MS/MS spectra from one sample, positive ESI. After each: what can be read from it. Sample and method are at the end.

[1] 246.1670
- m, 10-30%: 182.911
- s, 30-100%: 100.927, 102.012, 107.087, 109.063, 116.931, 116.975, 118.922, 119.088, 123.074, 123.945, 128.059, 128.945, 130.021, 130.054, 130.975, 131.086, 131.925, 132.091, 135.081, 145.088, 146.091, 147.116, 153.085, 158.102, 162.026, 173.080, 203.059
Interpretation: Formula: undetermined. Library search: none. Retention 1527 s.

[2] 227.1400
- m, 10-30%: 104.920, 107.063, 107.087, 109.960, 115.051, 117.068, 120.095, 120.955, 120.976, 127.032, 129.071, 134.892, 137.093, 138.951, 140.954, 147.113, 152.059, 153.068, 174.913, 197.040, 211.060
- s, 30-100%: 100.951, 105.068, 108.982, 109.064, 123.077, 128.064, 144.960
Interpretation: By mass alone: 147.113 C6H15N2O2+. Formula: undetermined. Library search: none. Retention 1515 s.

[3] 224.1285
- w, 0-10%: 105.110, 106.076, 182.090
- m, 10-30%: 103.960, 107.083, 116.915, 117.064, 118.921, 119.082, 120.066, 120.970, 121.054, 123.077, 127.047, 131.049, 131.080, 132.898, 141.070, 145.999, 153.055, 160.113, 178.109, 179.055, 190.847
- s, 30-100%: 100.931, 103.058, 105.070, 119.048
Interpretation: Tentative composition C12H18NO3+. Some main peaks are unassigned, so the spectrum may be mixed. Retention 1539 s.

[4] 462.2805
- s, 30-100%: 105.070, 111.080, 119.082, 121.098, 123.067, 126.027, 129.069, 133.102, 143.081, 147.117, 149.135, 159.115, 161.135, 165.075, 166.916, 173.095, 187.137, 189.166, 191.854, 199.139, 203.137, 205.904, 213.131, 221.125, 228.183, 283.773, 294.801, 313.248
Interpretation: By mass alone: 147.117 C11H15+, 143.081 C6H11N2O2+, 133.102 C10H13+, 105.070 C8H9+. Formula: undetermined. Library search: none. Retention 1514 s.

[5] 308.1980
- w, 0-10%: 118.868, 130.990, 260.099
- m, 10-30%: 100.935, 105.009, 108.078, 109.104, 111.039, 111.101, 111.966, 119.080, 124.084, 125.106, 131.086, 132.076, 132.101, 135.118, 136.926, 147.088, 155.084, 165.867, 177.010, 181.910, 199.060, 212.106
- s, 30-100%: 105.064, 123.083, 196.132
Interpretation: By mass alone: 135.118 C10H15+, 131.086 C10H11+. Formula: undetermined. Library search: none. Retention 1538 s.

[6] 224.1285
- w, 0-10%: 102.044, 105.090 [C5H13O2+], 112.046, 117.058, 119.011, 119.141, 120.060, 122.074, 131.041, 141.071, 141.097, 147.067, 151.052, 154.129
- m, 10-30%: 100.933, 100.958, 105.069 [C8H9+], 118.067, 119.047, 120.957, 123.079, 129.068, 132.065 [C5H10NO3+ (C7H8 lost)], 134.109 [C10H14+•], 138.066, 141.018, 154.063 [C8H10O3+•]
- s, 30-100%: 103.054 [C8H7+]
Interpretation: Tentative composition C12H18NO3+. Retention 1512 s.

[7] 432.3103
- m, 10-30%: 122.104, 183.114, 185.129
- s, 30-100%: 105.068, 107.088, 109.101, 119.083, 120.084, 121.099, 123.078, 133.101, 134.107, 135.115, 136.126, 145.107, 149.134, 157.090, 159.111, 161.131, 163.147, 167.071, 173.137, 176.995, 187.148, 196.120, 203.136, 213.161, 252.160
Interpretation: Tentative composition C26H42NO4+. Some main peaks are unassigned, so the spectrum may be mixed. Retention 1523 s.

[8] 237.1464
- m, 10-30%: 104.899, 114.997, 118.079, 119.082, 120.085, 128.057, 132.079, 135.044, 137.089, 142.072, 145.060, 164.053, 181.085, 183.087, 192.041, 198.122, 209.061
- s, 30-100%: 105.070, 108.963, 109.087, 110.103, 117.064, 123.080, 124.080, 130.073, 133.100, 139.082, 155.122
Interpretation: By mass alone: 105.070 C8H9+. Formula: undetermined. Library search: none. Retention 1522 s.

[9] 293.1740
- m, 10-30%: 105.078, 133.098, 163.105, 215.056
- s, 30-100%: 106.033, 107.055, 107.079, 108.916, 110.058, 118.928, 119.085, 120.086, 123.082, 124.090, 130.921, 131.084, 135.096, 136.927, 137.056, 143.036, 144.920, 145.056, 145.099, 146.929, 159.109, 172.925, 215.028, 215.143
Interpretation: By mass alone: 119.085 C9H11+. Formula: undetermined. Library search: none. Retention 1530 s.

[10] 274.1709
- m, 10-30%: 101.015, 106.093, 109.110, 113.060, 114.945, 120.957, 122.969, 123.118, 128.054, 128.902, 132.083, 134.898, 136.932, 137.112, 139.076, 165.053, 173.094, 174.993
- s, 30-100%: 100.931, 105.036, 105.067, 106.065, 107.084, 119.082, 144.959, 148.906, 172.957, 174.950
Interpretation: By mass alone: 123.118 C9H15+. Formula: undetermined. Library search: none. Retention 1537 s.

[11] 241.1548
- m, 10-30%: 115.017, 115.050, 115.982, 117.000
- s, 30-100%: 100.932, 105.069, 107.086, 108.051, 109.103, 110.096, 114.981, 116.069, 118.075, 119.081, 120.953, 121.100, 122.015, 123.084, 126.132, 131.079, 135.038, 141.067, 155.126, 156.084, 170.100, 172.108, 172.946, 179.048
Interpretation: Tentative composition C12H21N2O3+. A better scan would help confirm this. Some main peaks are unassigned, so the spectrum may be mixed. Retention 1517 s.

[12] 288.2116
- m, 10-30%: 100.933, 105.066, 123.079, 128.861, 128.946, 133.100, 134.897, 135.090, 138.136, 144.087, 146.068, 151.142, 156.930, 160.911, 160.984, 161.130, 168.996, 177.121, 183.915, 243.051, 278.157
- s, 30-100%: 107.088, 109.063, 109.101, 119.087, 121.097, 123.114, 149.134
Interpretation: By mass alone: 109.101 C8H13+. Formula: undetermined. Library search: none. Retention 1531 s.

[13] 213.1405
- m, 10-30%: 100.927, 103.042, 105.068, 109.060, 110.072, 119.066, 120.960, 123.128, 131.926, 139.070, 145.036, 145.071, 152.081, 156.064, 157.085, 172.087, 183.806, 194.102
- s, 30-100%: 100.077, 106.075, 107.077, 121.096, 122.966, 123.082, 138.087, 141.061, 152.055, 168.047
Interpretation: Formula: undetermined. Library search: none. Retention 1535 s.

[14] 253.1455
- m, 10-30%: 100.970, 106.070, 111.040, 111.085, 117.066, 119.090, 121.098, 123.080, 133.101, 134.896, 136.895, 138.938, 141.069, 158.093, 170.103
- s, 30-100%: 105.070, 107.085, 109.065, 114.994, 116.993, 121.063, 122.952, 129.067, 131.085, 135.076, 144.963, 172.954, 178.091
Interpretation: Tentative composition C14H21O4+. The call may need more than this one scan. Some main peaks are unassigned, so the spectrum may be mixed. Retention 1511 s.

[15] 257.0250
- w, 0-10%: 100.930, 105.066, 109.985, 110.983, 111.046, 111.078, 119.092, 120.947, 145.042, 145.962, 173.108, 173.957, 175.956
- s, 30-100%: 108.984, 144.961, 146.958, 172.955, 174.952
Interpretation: Reads as inorganic or metal-containing ion. Retention 1513 s.

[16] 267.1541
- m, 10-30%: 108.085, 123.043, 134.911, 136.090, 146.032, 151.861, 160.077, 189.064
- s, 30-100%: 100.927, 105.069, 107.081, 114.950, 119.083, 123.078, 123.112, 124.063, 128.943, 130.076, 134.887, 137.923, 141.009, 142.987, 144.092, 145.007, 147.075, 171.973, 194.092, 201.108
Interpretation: By mass alone: 107.081 C3H11N2O2+. Formula: undetermined. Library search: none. Retention 1528 s.

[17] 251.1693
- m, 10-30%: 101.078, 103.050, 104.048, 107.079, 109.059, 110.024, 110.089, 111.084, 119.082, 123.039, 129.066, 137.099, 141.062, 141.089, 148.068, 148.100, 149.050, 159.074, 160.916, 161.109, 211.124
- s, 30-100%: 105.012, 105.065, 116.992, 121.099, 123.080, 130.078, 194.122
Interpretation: By mass alone: 105.065 C3H9N2O2+, 103.050 C3H7N2O2+. Formula: undetermined. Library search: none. Retention 1526 s.

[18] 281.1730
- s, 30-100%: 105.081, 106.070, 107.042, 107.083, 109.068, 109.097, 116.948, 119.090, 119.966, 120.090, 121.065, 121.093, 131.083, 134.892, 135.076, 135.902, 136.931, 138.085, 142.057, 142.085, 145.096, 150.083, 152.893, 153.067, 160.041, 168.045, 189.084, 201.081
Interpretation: Tentative composition C14H26NaO4+. The call may need more than this one scan. Some main peaks are unassigned, so the spectrum may be mixed. Retention 1533 s.

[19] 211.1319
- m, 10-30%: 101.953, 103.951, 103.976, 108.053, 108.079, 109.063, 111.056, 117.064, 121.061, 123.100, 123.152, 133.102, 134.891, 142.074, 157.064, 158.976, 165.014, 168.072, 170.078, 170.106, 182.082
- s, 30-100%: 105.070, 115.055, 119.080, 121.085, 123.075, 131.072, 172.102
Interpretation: By mass alone: 133.102 C10H13+, 121.085 C5H13O3+, 105.070 C8H9+. Formula: undetermined. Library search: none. Retention 1532 s.

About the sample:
Listed for the study as a whole: rat, mouse
MS platform: 6530 QTOF/MS
Preparation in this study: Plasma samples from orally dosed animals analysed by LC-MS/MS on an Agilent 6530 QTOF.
Time: 2 h
Material: plasma
Study: sildenafil oral dosing in vivo data at rat, mouse
Tags: sildenafil, in vivo, oral dosing, rat, mouse
